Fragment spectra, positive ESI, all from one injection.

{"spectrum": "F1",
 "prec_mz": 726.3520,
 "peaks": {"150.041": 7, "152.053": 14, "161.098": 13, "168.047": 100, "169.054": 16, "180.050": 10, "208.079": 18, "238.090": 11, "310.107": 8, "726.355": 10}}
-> Ranked ion formulas (unconfirmed): C36H56NO12S+ 0.09. RT = 4.2 min

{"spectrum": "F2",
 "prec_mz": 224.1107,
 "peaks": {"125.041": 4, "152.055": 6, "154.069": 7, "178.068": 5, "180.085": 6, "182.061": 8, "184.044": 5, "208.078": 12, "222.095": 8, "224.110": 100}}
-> Tentative composition C12H18NOS+. RT = 4.2 min

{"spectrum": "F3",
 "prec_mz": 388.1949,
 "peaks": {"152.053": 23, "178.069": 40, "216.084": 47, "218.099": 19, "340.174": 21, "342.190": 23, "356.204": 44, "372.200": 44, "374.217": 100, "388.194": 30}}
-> Tentative composition C22H30NO3S+. A better scan would help confirm this. (p = 0.71). RT = 3.7 min.
Peaks: 216.084 C13H14NS+; 218.099 C13H16NS+; 340.174 C21H26NOS+; 342.190 C21H28NOS+; 388.194 C22H30NO3S+ precursor

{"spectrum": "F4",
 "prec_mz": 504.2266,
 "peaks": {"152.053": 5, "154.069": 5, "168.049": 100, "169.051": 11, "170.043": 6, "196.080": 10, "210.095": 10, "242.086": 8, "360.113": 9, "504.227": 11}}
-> Ranked ion formulas (unconfirmed): C23H38NO9S+ 0.17. RT = 3.7 min

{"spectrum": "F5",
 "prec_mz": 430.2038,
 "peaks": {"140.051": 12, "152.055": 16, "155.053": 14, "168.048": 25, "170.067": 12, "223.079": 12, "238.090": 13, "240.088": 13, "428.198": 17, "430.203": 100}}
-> Tentative composition C22H33NNaO4S+. This ion alone may not settle the call. (p = 0.74). RT = 3.6 min.
Peaks: 155.053 C8H11OS+; 223.079 C12H15O2S+; 238.090 C12H16NO2S+

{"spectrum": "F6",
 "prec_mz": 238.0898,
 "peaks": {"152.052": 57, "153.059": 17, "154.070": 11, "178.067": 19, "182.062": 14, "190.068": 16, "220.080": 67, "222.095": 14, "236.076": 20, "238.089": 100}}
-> Ion formula C12H16NO2S+; adduct and structure open. A better scan would help confirm this. (p = 0.98). RT = 3.4 min.
Peaks: 190.068 C11H12NS+; 220.080 C12H14NOS+; 238.089 C12H16NO2S+ precursor

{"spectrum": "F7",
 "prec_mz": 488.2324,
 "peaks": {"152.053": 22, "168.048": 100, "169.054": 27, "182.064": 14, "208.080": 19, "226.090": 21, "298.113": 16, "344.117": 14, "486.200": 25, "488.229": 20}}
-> Ranked ion formulas (unconfirmed): C23H38NO8S+ 0.30. RT = 3.6 min

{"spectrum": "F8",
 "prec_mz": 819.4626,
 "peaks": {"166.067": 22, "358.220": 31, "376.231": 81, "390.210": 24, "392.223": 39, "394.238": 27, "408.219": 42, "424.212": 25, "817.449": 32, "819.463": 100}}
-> No annotation. RT = 3.4 min

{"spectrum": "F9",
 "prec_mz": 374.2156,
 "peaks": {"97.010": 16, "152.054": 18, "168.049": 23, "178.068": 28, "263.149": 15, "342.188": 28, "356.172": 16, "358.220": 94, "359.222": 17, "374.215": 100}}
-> Tentative composition C22H32NO2S+. This ion alone may not settle the call. RT = 4.1 min

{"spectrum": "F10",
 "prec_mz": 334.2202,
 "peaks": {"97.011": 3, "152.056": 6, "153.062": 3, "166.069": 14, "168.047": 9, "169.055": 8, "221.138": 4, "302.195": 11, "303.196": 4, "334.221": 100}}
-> Tentative composition C20H32NOS+. (p = 0.57). RT = 4.1 min.
Peaks: 97.011 C5H5S+; 169.055 C8H11NOS+•; 302.195 C19H28NS+; 334.221 C20H32NOS+ precursor
Structure candidates, most likely first: CCCC(CCC(C)=CC=CCCC=Cc1csc(C)n1)OC as [M+H]+: 0.29; CC(=CC(C)C(C)C(C)=Cc1csc(C)n1)CCCC(C)C=O as [M+H]+: 0.13; CCC(O)C(C)CCCC(C)=CCC(O)C(C)=Cc1csc(C)n1 as [M+H-H2O]+: 0.04; not listed: 0.54

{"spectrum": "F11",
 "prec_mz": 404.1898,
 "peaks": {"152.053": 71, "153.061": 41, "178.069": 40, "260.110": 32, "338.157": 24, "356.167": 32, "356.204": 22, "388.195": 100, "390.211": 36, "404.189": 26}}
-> Ranked ion formulas (unconfirmed): C22H30NO4S+ 0.62. Top candidate: [M+H]+ of C22H29NO4S. Under C22H30NO4S+: peaks explained: 356.167 C21H26NO2S+, 338.157 C21H24NOS+, 260.110 C15H18NOS+. RT = 4.2 min

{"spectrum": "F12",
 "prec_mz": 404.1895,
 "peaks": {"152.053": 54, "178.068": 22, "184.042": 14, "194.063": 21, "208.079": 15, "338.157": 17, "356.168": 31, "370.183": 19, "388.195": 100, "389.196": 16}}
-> Ranked ion formulas (unconfirmed): C22H30NO4S+ 0.58. Top candidate: [M+H]+ of C22H29NO4S. Under C22H30NO4S+: main product ions: 356.168 C21H26NO2S+, 338.157 C21H24NOS+, 194.063 C10H12NOS+, 184.042 C8H10NO2S+. RT = 4.0 min

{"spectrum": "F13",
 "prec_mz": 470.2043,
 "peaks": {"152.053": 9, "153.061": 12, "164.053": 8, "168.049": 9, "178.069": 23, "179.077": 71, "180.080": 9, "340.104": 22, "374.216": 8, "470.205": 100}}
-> Ranked ion formulas (unconfirmed): C19H36NO10S+ 0.10. RT = 4.3 min

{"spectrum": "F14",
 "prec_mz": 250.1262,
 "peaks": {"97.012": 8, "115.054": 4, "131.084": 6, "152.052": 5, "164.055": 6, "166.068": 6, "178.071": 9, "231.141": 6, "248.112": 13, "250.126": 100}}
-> Low-mass fragments fit 115.054 C9H7+. RT = 4.0 min

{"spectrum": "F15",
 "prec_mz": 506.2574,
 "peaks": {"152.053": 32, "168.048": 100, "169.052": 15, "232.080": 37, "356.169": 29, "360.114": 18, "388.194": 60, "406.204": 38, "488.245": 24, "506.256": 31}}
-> Neutral losses: H2O to 488.245. RT = 3.9 min

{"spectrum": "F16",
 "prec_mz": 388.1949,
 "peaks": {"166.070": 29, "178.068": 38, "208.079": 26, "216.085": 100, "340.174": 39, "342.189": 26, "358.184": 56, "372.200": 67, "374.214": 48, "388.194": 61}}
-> Tentative composition C22H30NO3S+. (p = 0.72). RT = 3.7 min.
Peaks: 216.085 C13H14NS+; 340.174 C21H26NOS+; 342.189 C21H28NOS+; 358.184 C21H28NO2S+; 388.194 C22H30NO3S+ precursor

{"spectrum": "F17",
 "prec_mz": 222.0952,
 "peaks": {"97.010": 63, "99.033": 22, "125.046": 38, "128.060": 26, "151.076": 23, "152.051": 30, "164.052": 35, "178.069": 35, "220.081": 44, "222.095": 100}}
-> Unknown. RT = 4.3 min

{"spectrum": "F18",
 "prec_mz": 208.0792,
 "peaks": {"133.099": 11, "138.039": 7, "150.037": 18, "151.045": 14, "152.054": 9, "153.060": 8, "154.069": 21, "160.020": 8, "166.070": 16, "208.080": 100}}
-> Tentative composition C11H14NOS+. A better scan would help confirm this. RT = 3.8 min

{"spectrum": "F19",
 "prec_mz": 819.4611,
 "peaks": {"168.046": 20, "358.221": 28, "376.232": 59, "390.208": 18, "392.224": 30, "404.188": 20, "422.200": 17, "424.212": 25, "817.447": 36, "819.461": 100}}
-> Unknown. RT = 3.3 min

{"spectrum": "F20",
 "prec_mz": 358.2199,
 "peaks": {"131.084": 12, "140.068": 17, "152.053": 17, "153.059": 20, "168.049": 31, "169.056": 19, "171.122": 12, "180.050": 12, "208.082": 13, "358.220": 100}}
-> Tentative composition C22H32NOS+. May be an in-source fragment. RT = 3.4 min

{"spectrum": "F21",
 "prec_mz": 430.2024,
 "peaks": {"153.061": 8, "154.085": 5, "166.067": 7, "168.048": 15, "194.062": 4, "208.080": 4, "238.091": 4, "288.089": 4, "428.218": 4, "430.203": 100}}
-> Tentative composition C22H33NNaO4S+. This ion alone may not settle the call. (p = 0.88). RT = 3.4 min.
Peaks: 154.085 C8H12NO2+; 194.062 C8H13NNaOS+; 238.091 C12H16NO2S+; 430.203 C22H33NNaO4S+ precursor

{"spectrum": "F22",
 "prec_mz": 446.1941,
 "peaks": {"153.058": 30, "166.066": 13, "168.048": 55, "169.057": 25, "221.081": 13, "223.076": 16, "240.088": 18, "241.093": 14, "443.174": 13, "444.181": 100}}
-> No confident match or formula. RT = 4.0 min

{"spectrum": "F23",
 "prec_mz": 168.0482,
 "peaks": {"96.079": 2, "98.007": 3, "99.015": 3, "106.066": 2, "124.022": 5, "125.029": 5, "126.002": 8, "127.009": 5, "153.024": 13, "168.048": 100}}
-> Likely formula C8H9NOS ([M+H]+, ion C8H10NOS+). Class: Azoles. (p = 0.76). RT = 4.3 min.
Peaks: 106.066 C7H8N+; 124.022 C6H6NS+; 125.029 C6H7NS+•; 126.002 C5H4NOS+; 127.009 C5H5NOS+•; 153.024 C7H7NOS+•
Structure candidates for C8H9NOS [M+H]+, most likely first: 2-(2-methylcyclopropyl)-1,3-thiazole-5-carbaldehyde, CC1CC1c1ncc(C=O)s1: 0.18; 2-(2-methylcyclopropyl)-1,3-thiazole-4-carbaldehyde, CC1CC1c1nc(C=O)cs1: 0.04; 2-(cyclopropylmethyl)-1,3-thiazole-5-carbaldehyde, O=Cc1cnc(CC2CC2)s1: 0.03; not listed: 0.75

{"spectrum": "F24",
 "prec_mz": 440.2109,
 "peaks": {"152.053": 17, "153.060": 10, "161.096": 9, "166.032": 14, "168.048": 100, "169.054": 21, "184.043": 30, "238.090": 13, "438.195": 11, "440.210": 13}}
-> Ranked ion formulas (unconfirmed): C22H34NO6S+ 0.49. RT = 4.2 min

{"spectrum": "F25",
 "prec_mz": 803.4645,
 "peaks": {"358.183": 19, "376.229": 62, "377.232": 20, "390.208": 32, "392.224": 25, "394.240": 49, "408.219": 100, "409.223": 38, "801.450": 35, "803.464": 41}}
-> Unknown. RT = 3.3 min

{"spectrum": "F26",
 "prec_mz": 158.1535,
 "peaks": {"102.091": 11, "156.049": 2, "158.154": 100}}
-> Likely formula C9H19NO ([M+H]+, ion C9H20NO+). A better scan would help confirm this. (p = 0.81). RT = 3.3 min.
Peaks: 102.091 C5H12NO+; 158.154 C9H20NO+ precursor

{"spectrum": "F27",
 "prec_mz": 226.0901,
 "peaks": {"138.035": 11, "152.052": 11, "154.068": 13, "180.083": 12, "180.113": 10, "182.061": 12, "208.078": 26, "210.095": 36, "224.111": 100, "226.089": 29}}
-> Tentative composition C11H16NO2S+. This ion alone may not settle the call. RT = 3.9 min

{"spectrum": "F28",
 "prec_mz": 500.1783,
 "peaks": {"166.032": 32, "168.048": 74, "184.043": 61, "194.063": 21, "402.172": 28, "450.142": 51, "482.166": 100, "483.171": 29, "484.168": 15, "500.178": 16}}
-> Neutral losses: H2O to 482.166. RT = 3.7 min

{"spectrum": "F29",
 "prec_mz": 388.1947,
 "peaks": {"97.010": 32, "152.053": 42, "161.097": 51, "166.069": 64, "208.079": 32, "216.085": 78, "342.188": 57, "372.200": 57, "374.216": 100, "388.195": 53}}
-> Tentative composition C22H30NO3S+. (p = 0.72). RT = 3.7 min.
Peaks: 97.010 C5H5S+; 161.097 C11H13O+; 216.085 C13H14NS+; 342.188 C21H28NOS+; 388.195 C22H30NO3S+ precursor

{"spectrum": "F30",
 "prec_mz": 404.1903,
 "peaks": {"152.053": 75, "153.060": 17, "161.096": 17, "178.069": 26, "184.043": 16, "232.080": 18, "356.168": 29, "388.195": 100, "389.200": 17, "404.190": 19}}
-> Ranked ion formulas (unconfirmed): C22H30NO4S+ 0.61. Top candidate: [M+H]+ of C22H29NO4S. Under C22H30NO4S+: peaks explained: 356.168 C21H26NO2S+, 232.080 C13H14NOS+, 184.043 C8H10NO2S+, 161.096 C11H13O+. RT = 4.1 min

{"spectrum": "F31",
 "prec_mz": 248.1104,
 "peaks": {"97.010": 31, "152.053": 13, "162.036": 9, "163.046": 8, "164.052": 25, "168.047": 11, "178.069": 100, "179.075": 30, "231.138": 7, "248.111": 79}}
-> Tentative composition C14H18NOS+. (p = 0.84). RT = 4.0 min.
Peaks: 97.010 C5H5S+; 162.036 C9H8NS+; 164.052 C9H10NS+; 248.111 C14H18NOS+ precursor

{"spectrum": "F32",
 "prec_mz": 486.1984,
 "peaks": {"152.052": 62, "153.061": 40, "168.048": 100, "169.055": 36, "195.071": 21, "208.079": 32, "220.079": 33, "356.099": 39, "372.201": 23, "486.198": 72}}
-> Ranked ion formulas (unconfirmed): C26H33ClN3O2S+ 0.11. RT = 3.8 min

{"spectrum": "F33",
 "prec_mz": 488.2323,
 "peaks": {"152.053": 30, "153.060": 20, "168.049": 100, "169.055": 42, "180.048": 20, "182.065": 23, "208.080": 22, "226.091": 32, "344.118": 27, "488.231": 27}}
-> Ranked ion formulas (unconfirmed): C23H38NO8S+ 0.35. RT = 3.6 min

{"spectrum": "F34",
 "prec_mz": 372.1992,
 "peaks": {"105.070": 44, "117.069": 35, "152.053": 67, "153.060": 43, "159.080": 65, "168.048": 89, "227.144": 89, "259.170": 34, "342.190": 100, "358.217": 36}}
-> Tentative composition C22H30NO2S+. This ion alone may not settle the call. (p = 0.56). RT = 3.5 min.
Peaks: 105.070 C8H9+; 117.069 C9H9+; 159.080 C11H11O+; 227.144 C16H19O+; 259.170 C17H23O2+; 342.190 C21H28NOS+

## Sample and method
Organism or sample type: Cyanobacteria
Instrument: maXis
Study: Cyanobacteria Plate 32 33 34
